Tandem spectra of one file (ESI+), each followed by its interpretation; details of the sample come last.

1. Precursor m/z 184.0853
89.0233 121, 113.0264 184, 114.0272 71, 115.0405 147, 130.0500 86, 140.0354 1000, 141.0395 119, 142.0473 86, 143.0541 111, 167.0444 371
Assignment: Small ions: 130.0500 C5H8NO3+. No confident formula. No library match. Elutes at 0.9 min.

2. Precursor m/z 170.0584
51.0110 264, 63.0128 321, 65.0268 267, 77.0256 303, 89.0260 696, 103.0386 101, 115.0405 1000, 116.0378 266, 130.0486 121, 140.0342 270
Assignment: Small ions: 103.0386 C4H7O3+. No confident formula. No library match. Elutes at 1.0 min.

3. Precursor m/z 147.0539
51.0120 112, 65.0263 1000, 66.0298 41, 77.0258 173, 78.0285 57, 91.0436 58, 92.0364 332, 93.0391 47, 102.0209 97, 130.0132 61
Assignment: Tentative formulas, best first: C8H7N2O+ (score 0.62, explains 55%). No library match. Elutes at 1.0 min.

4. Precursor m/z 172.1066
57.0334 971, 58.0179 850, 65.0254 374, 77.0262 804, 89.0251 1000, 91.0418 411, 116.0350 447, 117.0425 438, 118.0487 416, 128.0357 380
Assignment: Small ions: 57.0334 C3H5O+. No confident formula. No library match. Elutes at 1.6 min.

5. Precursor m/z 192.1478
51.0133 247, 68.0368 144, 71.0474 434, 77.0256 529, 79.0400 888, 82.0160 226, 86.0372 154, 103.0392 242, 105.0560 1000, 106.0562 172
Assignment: No confident formula. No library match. Elutes at 1.2 min.

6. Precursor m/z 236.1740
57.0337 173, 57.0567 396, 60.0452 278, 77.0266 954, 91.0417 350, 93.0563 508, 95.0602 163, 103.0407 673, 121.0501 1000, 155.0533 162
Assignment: Small ions: 95.0602 C5H7N2+, 60.0452 C2H6NO+, 57.0337 C3H5O+. No confident formula. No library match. Elutes at 1.2 min.

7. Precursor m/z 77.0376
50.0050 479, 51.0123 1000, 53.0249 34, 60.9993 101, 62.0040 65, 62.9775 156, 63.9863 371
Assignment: Tentative composition C6H5+. This scan alone may not settle the call. Some main peaks are unassigned, so the spectrum may be mixed. Elutes at 0.8 min.

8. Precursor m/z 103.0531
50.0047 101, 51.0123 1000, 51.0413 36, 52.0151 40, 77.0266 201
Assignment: Composition C8H7+; not identified further. This scan alone may not settle the call. Some main peaks are unassigned, so the spectrum may be mixed. Elutes at 0.6 min.

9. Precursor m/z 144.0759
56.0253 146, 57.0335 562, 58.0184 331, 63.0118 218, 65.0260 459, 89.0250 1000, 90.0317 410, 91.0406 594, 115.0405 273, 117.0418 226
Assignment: Small ions: 57.0335 C3H5O+. No confident formula. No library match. Elutes at 1.4 min.

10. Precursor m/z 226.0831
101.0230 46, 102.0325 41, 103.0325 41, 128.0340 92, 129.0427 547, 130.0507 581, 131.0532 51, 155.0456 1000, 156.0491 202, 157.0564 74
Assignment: Small ions: 128.0340 C5H6NO3+. Tentative formulas, best first: C7H17NO5P+ (score 0.19, explains 67%); C9H12N3O4+ (score 0.12, explains 70%). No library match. Elutes at 1.0 min.

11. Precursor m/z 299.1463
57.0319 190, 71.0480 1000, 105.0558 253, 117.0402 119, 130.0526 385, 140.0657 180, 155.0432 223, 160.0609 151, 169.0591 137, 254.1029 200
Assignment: Small ions: 57.0319 C3H5O+. No confident formula. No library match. Elutes at 1.3 min.

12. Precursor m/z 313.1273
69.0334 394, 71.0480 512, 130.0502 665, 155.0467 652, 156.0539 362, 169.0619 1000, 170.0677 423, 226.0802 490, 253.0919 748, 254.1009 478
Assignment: No confident formula. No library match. Elutes at 1.3 min.

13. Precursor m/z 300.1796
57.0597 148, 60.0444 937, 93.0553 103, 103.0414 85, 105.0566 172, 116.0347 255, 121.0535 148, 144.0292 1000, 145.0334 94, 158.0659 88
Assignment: Tentative composition C15H26NO5+. (p = 0.59). Elutes at 1.6 min.
Peak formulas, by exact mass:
144.0292 = C5H6NO4+
116.0347 = C4H6NO3+
93.0553 = C3H9O3+
60.0444 = C2H6NO+

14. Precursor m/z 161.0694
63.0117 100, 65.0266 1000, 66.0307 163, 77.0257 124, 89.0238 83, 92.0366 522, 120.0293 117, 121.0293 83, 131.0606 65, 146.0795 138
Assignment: Tentative formulas, best first: C9H9N2O+ (score 0.81, explains 54%). The first would be C9H8N2O as [M+H]+. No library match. Elutes at 0.8 min.

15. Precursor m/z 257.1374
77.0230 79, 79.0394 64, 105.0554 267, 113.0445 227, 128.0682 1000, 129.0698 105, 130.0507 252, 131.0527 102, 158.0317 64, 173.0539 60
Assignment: Small ions: 77.0230 C2H5O3+. No confident formula. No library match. Elutes at 1.1 min.

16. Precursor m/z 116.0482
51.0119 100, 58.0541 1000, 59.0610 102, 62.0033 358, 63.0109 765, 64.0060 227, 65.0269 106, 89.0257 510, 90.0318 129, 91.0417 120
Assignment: No confident formula. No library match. Elutes at 0.9 min.

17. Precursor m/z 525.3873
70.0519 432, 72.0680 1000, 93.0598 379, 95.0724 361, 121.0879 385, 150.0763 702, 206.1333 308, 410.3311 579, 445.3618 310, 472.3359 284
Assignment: No confident formula. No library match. Elutes at 1.7 min.

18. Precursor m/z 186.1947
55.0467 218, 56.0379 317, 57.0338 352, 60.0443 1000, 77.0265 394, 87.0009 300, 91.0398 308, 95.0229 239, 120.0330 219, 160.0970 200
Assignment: No confident formula. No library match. Elutes at 1.6 min.

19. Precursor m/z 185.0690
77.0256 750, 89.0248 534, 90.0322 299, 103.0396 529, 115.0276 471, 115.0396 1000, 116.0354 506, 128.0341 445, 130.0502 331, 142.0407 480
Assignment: Small ions: 128.0341 C5H6NO3+. No confident formula. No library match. Elutes at 1.6 min.

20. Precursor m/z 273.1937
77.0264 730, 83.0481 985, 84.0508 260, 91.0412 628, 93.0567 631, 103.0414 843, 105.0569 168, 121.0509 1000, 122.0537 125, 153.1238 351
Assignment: Tentative formulas, best first: C17H25N2O+ (score 0.25, explains 64%). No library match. Elutes at 1.6 min.

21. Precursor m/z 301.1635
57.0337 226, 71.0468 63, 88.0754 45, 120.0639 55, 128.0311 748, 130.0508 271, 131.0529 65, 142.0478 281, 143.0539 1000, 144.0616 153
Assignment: Small ions: 120.0639 C4H10NO3+, 57.0337 C3H5O+. No confident formula. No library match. Elutes at 1.6 min.

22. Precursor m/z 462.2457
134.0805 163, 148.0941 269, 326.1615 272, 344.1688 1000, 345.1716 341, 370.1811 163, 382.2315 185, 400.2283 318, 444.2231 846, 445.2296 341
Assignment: Small ions: 134.0805 C5H12NO3+. No confident formula. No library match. Elutes at 1.2 min.

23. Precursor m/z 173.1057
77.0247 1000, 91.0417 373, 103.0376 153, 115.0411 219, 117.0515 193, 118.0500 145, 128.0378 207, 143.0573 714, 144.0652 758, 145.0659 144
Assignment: Tentative composition C11H13N2+. Some main peaks are unassigned, so the spectrum may be mixed. Elutes at 1.0 min.

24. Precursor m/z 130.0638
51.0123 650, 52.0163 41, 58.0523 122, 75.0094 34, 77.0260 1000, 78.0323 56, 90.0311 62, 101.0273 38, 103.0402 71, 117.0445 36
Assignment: Tentative composition C9H8N+. (p = 0.53). Elutes at 1.3 min.
Peak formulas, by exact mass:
78.0323 = C5H4N+
Ranked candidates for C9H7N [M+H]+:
0.23 Quinoline, c1ccc2ncccc2c1
0.77 other

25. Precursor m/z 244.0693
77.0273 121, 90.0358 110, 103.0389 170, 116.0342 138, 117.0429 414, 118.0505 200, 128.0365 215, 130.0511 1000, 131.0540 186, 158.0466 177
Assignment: Small ions: 116.0342 C4H6NO3+, 103.0389 C4H7O3+. Tentative formulas, best first: C12H10N3O3+ (score 0.08, explains 64%). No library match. Elutes at 1.5 min.

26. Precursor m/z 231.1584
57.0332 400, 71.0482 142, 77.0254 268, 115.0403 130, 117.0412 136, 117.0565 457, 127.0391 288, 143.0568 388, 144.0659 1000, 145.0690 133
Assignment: Small ions: 57.0332 C3H5O+. No confident formula. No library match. Elutes at 1.3 min.

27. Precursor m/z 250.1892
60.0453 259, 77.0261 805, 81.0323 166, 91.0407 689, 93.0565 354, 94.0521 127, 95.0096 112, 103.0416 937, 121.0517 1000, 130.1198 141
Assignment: Small ions: 60.0453 C2H6NO+. Tentative formulas, best first: C14H24N3O+ (score 0.12, explains 67%). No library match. Elutes at 1.5 min.

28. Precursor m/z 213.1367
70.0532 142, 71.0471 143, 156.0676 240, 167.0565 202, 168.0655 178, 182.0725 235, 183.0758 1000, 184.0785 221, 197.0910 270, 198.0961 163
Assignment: No confident formula. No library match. Elutes at 1.2 min.

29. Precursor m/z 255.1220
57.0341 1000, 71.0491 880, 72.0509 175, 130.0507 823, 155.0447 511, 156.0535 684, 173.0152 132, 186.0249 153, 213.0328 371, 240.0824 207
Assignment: Small ions: 57.0341 C3H5O+. No confident formula. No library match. Elutes at 1.4 min.

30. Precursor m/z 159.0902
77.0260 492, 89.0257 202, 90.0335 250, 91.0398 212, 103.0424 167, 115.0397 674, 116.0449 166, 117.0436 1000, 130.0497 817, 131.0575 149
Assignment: Precursor loses C3H6 to 117.0436. Small ions: 130.0497 C5H8NO3+. No confident formula. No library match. Elutes at 0.9 min.

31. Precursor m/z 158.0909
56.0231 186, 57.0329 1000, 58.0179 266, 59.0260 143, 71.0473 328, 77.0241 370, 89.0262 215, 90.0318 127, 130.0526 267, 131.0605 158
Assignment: Small ions: 57.0329 C3H5O+. No confident formula. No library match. Elutes at 1.5 min.

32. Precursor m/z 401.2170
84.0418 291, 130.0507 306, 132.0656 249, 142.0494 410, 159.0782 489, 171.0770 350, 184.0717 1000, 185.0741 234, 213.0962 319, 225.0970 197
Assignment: Small ions: 132.0656 C5H10NO3+. No confident formula. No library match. Elutes at 0.9 min.

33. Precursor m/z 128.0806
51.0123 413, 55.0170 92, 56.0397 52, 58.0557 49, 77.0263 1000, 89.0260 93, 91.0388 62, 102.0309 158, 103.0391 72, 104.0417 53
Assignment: Tentative composition C5H10N3O+. This scan alone may not settle the call. (p = 0.75). Elutes at 1.2 min.
Peak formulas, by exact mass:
55.0170 = C3H3O+

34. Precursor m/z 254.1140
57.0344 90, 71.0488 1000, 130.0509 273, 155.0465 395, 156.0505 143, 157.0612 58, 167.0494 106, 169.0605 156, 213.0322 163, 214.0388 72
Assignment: Small ions: 57.0344 C3H5O+. Tentative formulas, best first: C9H21NO5P+ (score 0.17, explains 65%). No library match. Elutes at 1.4 min.

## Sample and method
Organism listed for the study: Marine sponges, algae and tunicates
Study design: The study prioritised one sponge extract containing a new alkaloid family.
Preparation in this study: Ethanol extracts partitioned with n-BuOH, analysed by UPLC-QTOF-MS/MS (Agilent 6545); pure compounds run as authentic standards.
Run details: material: marine sponge n-BuOH extract; extract: n-BuOH partition of EtOH extract; method: UPLC-QTOF MS/MS, Agilent 6545
Data set: Marine Specimens Lab
Repository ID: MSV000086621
